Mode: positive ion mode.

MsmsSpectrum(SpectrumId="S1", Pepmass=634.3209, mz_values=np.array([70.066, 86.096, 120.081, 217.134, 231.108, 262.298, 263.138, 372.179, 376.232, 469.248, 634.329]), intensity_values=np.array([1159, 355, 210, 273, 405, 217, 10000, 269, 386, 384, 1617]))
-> Tentative composition C34H44N5O7+. Elutes at 1206 s.
Peaks:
634.329 = C34H44N5O7+ (precursor)
231.108 = C8H15N4O4+

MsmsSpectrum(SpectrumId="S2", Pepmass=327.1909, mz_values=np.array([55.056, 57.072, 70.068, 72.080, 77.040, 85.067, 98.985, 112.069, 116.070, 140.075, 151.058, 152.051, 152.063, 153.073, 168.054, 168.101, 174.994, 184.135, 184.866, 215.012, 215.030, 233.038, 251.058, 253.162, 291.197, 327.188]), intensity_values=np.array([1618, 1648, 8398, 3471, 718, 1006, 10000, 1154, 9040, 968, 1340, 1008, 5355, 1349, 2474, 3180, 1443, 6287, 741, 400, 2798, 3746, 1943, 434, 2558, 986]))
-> The ion is C16H27N2O5+. A better scan would help confirm this. Some main peaks are unassigned, so the spectrum may be mixed. Elutes at 1204 s.

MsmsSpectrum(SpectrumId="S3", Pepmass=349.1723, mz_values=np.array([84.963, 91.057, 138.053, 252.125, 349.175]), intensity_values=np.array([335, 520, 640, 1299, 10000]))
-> Tentative composition C16H26N2NaO5+. Elutes at 1204 s.

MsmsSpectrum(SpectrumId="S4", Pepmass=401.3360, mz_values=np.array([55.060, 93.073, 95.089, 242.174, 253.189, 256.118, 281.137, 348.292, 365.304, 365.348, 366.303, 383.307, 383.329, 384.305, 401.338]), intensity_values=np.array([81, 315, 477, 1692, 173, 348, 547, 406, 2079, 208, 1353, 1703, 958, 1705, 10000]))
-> The ion is C22H45N2O4+. A better scan would help confirm this. Elutes at 1202 s.

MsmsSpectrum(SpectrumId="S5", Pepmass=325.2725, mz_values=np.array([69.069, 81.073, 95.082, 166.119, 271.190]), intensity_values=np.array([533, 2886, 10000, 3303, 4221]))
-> Tentative composition C20H37O3+. Some main peaks are unassigned, so the spectrum may be mixed. Elutes at 1207 s.

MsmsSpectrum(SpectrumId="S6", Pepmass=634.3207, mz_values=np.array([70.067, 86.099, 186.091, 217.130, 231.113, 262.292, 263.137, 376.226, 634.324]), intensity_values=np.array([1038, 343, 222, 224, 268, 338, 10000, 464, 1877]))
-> Tentative composition C34H44N5O7+. Elutes at 1207 s.
Peaks:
634.324 = C34H44N5O7+ (precursor)
376.226 = C25H30NO2+

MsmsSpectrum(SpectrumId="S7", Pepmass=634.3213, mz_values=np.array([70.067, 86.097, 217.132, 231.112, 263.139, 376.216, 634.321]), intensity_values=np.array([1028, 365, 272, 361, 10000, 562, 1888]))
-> Tentative composition C34H44N5O7+. Elutes at 1204 s.
Peaks:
634.321 = C34H44N5O7+ (precursor)
376.216 = C22H26N5O+
263.139 = C14H19N2O3+

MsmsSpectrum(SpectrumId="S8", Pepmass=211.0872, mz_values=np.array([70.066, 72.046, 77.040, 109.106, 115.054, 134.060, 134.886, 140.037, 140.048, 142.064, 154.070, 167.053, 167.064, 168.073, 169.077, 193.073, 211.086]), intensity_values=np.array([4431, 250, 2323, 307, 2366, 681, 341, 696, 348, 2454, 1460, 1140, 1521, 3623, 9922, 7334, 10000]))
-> Tentative composition C13H11N2O+. A better scan would help confirm this. Elutes at 1209 s.

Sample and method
Source given for the study: vinegar
MS platform: Agilent 5977B,  TripleTOF5600
Material: commercial vinegar
Data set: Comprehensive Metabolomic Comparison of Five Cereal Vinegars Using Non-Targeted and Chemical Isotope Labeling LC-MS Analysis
